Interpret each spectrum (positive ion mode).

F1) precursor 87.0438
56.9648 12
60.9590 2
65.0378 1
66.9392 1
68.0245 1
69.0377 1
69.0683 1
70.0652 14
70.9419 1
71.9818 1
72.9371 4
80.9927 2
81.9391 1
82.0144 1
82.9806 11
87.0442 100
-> No confident match or formula. RT = 15.8 min

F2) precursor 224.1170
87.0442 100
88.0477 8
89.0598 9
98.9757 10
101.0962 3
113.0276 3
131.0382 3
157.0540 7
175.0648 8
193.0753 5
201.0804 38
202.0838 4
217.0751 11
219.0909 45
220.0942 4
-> Low-mass fragments fit 89.0598 C4H9O2+, 87.0442 C4H7O2+. RT = 15.9 min

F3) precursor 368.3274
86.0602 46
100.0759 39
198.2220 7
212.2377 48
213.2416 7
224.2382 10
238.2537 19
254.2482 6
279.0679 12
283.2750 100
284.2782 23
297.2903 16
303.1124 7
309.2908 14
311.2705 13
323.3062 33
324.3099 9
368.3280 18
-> Mass differences fit CH3NO to 323.3062. Tentative formulas, best first: C21H42N3O2+ 0.69. The first would be C21H41N3O2 as [M+H]+. If C21H42N3O2+: fragments: 323.3062 C20H39N2O+, 311.2705 C18H35N2O2+, 309.2908 C19H37N2O+, 297.2903 C18H37N2O+, 283.2750 C17H35N2O+, 254.2482 C16H32NO+, 238.2537 C16H32N+, 224.2382 C15H30N+, 212.2377 C14H30N+, 198.2220 C13H28N+, 100.0759 C5H10NO+, 86.0602 C4H8NO+. RT = 16.0 min

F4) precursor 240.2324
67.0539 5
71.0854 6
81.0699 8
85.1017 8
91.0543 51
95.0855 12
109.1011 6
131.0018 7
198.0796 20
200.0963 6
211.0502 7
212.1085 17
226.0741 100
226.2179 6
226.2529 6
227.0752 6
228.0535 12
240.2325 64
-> Tentative composition C15H30NO+. This spectrum alone may not be enough to confirm it. Much of the strong signal is not assigned to this ion. RT = 16.2 min

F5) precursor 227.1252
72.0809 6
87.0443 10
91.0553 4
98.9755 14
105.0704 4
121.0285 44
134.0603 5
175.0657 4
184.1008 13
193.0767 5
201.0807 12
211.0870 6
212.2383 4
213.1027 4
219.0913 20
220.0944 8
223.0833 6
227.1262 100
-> Tentative composition C10H20NaO4+. This scan alone may not settle the call. RT = 15.9 min

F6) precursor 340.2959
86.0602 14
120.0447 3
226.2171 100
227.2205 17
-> Tentative formulas, best first: C19H38N3O2+ 0.54. The first would be C19H37N3O2 as [M+H]+. If C19H38N3O2+: main product ions: 226.2171 C14H28NO+, 86.0602 C4H8NO+. RT = 16.0 min

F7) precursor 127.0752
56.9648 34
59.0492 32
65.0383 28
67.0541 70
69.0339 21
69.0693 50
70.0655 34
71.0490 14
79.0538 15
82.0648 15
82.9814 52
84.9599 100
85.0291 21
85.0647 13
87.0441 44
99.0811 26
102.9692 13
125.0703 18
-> Mass differences fit CO to 99.0811, C2H2O to 85.0647, C3H6 to 85.0291, C2H4O2 to 67.0541. Low-mass fragments fit 99.0811 C6H11O+, 87.0441 C4H7O2+, 85.0291 C4H5O2+, 82.0648 C5H8N+, 79.0538 C6H7+, 70.0655 C4H8N+, 69.0693 C5H9+, 69.0339 C4H5O+, 67.0541 C5H7+, 65.0383 C5H5+, 59.0492 C3H7O+. Commonly read as 70.0655 (proline immonium), though other structures fit. RT = 16.4 min

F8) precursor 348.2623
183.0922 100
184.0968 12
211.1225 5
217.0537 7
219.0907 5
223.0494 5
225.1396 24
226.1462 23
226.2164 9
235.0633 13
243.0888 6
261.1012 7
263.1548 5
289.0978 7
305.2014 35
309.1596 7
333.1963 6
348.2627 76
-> Composition C18H35N3NaO2+; not identified further. This ion alone may not settle the call. RT = 16.2 min

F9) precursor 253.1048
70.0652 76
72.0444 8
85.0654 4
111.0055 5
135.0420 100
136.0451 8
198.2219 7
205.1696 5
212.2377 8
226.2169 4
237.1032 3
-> Low-mass fragments fit 72.0444 C3H6NO+, 70.0652 C4H8N+. Commonly read as 70.0652 (proline immonium), though other structures fit. RT = 16.3 min

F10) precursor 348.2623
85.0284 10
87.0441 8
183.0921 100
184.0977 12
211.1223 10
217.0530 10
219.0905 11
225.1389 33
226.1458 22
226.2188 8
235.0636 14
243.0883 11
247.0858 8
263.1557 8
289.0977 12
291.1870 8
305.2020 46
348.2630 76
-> Composition C18H35N3NaO2+; not identified further. This ion alone may not settle the call. RT = 16.1 min

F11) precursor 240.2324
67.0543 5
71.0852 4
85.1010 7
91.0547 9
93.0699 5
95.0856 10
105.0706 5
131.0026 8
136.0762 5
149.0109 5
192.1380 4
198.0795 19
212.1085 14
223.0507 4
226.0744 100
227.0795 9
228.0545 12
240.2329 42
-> Low-mass fragments fit 95.0856 C7H11+, 85.1010 C6H13+. RT = 16.2 min

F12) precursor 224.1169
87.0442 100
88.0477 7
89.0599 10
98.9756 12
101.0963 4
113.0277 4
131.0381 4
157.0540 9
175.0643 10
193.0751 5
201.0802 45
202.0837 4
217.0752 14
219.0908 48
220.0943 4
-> Low-mass fragments fit 89.0599 C4H9O2+, 87.0442 C4H7O2+. RT = 15.9 min

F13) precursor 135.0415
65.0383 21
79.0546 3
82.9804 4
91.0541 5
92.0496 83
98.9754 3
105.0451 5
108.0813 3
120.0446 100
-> Low-mass fragments fit 105.0451 C6H5N2+, 65.0383 C5H5+. RT = 16.3 min

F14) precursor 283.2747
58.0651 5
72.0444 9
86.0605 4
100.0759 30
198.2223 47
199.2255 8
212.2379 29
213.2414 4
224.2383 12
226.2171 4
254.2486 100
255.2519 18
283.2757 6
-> Tentative composition C17H35N2O+. (p = 0.89). RT = 16.2 min.
Possible structures for C17H34N2O [M+H]+ (probability): 1-dodecyl-1,4-diazepan-2-one, CCCCCCCCCCCCN1CCCNCC1=O: 17%; other: 83%
Assigned peaks: 58.0651 C3H8N+; 72.0444 C3H6NO+; 86.0605 C4H8NO+ (C13H27N lost); 100.0759 C5H10NO+ (C12H25N lost); 198.2223 C13H28N+ (C4H7NO lost); 212.2379 C14H30N+ (C3H5NO lost); 224.2383 C15H30N+ (C2H5NO lost); 254.2486 C16H32NO+ (CH3N lost); 283.2757 C17H35N2O+ precursor

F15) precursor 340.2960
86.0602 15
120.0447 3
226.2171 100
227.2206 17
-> Tentative formulas, best first: C19H38N3O2+ 0.52. The first would be C19H37N3O2 as [M+H]+. If C19H38N3O2+: fragments: 226.2171 C14H28NO+, 86.0602 C4H8NO+. RT = 16.0 min

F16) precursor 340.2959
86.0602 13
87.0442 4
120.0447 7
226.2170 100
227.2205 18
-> Tentative formulas, best first: C19H38N3O2+ 0.60. The first would be C19H37N3O2 as [M+H]+. If C19H38N3O2+: fragments: 226.2170 C14H28NO+, 120.0447 C7H6NO+, 86.0602 C4H8NO+. RT = 15.9 min

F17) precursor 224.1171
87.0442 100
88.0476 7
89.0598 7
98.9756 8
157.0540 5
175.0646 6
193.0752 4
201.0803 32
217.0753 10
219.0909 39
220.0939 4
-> Low-mass fragments fit 89.0598 C4H9O2+, 87.0442 C4H7O2+. RT = 15.8 min

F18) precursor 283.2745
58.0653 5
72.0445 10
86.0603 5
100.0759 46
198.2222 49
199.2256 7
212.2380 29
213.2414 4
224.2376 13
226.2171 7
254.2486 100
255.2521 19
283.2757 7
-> Tentative composition C17H35N2O+. (p = 0.89). RT = 16.2 min.
Possible structures for C17H34N2O [M+H]+ (probability): 1-dodecyl-1,4-diazepan-2-one, CCCCCCCCCCCCN1CCCNCC1=O: 17%; other: 83%
Assigned peaks: 58.0653 C3H8N+; 72.0445 C3H6NO+; 86.0603 C4H8NO+ (C13H27N lost); 100.0759 C5H10NO+ (C12H25N lost); 198.2222 C13H28N+ (C4H7NO lost); 212.2380 C14H30N+ (C3H5NO lost); 224.2376 C15H30N+ (C2H5NO lost); 226.2171 C14H28NO+ (C3H7N lost); 254.2486 C16H32NO+ (CH3N lost); 283.2757 C17H35N2O+ precursor

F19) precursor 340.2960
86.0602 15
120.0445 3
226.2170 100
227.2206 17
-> Tentative formulas, best first: C19H38N3O2+ 0.50. The first would be C19H37N3O2 as [M+H]+. If C19H38N3O2+: fragment formulas: 226.2170 C14H28NO+, 86.0602 C4H8NO+. RT = 16.0 min

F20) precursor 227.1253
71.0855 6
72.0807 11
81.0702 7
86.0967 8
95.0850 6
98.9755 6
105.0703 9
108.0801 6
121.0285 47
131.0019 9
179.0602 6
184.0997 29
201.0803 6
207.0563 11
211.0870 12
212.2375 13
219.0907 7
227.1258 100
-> Low-mass fragments fit 95.0850 C7H11+, 86.0967 C5H12N+, 72.0807 C4H10N+, 71.0855 C5H11+. Commonly read as 86.0967 (leucine or isoleucine immonium), though other structures fit. RT = 15.8 min

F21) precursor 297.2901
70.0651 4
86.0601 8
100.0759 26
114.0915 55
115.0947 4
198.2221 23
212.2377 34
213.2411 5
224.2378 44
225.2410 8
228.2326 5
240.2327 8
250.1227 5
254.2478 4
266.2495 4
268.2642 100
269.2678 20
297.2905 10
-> C18H37N2O+; most likely C18H36N2O as [M+H]+. No structure assigned. (p = 0.76). RT = 16.4 min.
Assigned peaks: 86.0601 C4H8NO+; 100.0759 C5H10NO+ (C13H27N lost); 114.0915 C6H12NO+ (C12H25N lost); 198.2221 C13H28N+ (C5H9NO lost); 212.2377 C14H30N+ (C4H7NO lost); 224.2378 C15H30N+ (C3H7NO lost); 228.2326 C14H30NO+ (C4H7N lost); 240.2327 C15H30NO+ (C3H7N lost); 268.2642 C17H34NO+ (CH3N lost); 297.2905 C18H37N2O+ precursor

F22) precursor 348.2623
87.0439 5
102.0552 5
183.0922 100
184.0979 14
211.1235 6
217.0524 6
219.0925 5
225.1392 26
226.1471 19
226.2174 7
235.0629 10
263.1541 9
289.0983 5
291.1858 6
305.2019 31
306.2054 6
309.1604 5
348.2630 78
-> Composition C18H35N3NaO2+; not identified further. This ion alone may not settle the call. RT = 16.1 min

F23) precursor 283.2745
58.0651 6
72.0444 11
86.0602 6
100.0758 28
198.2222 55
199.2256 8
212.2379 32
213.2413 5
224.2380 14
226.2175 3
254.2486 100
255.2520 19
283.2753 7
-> Tentative composition C17H35N2O+. (p = 0.89). RT = 16.3 min.
Possible structures for C17H34N2O [M+H]+ (probability): 1-dodecyl-1,4-diazepan-2-one, CCCCCCCCCCCCN1CCCNCC1=O: 17%; other: 83%
Assigned peaks: 58.0651 C3H8N+; 72.0444 C3H6NO+; 86.0602 C4H8NO+ (C13H27N lost); 100.0758 C5H10NO+ (C12H25N lost); 198.2222 C13H28N+ (C4H7NO lost); 212.2379 C14H30N+ (C3H5NO lost); 224.2380 C15H30N+ (C2H5NO lost); 254.2486 C16H32NO+ (CH3N lost); 283.2753 C17H35N2O+ precursor

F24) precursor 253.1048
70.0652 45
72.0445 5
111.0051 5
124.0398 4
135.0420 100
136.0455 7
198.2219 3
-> Low-mass fragments fit 70.0652 C4H8N+. Commonly read as 70.0652 (proline immonium), though other structures fit. RT = 16.3 min

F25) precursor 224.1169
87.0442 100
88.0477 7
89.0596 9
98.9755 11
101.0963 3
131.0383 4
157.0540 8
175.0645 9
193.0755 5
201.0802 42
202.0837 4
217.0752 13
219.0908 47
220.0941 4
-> Low-mass fragments fit 89.0596 C4H9O2+, 87.0442 C4H7O2+. RT = 15.9 min

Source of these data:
Mass spectrometer: maXis
Preparation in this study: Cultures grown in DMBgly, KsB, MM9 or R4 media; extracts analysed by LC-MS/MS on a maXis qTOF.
Sample: medium: R4; run type: medium control
Dataset: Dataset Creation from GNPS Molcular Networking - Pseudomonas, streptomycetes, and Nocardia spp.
